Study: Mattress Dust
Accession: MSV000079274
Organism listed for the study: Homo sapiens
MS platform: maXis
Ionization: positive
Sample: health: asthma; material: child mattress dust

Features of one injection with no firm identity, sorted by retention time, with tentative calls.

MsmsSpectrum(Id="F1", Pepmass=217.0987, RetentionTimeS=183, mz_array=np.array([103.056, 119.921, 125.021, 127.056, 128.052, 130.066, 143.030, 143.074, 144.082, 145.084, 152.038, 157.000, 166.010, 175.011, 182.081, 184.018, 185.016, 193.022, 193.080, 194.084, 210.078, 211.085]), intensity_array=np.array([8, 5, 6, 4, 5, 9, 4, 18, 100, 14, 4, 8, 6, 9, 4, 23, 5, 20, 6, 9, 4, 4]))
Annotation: Best ion formula, uncertain: C12H13N2O2+.
Peaks: 130.066 C9H8N+ (loss of C3H5NO2); 144.082 C10H10N+ (loss of C2H3NO2)

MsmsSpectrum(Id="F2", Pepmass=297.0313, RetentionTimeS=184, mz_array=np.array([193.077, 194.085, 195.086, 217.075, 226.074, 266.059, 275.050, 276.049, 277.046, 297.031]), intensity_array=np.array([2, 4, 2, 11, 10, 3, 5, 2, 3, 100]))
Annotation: Likely Ensulizole, O=S(=O)(O)c1ccc2nc(-c3ccccc3)[nH]c2c1 (C13H10N2O3S, [M+Na]+). Likely class: Benzimidazoles.
Peaks: 193.077 C13H9N2+ (loss of HNaO3S); 217.075 C13H10N2Na+ (loss of SO3); 297.031 precursor
Candidates for C13H10N2O3S [M+Na]+, with the chance of each: Ensulizole, O=S(=O)(O)c1ccc2nc(-c3ccccc3)[nH]c2c1 0.84; not listed 0.16

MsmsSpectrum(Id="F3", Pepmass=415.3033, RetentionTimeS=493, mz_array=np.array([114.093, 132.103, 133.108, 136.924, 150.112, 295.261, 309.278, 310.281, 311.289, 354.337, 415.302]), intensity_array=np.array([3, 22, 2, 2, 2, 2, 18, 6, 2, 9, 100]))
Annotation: By mass alone: 150.112 C6H16NO3+, 114.093 C6H12NO+.

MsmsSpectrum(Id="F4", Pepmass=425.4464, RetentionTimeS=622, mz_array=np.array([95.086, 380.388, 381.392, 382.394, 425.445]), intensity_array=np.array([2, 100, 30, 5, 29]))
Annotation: Tentatively N-[3-(dimethylamino)propyl]docosanamide, CCCCCCCCCCCCCCCCCCCCCC(=O)NCCCN(C)C or a related isomer (C27H56N2O, [M+H]+). Likely class: Fatty Acyls.
Peaks: 380.388 C25H50NO+ (loss of C2H7N); 425.445 precursor
Candidates for C27H56N2O [M+H]+, with the chance of each: N-[3-(dimethylamino)propyl]docosanamide, CCCCCCCCCCCCCCCCCCCCCC(=O)NCCCN(C)C 0.62; not listed 0.38
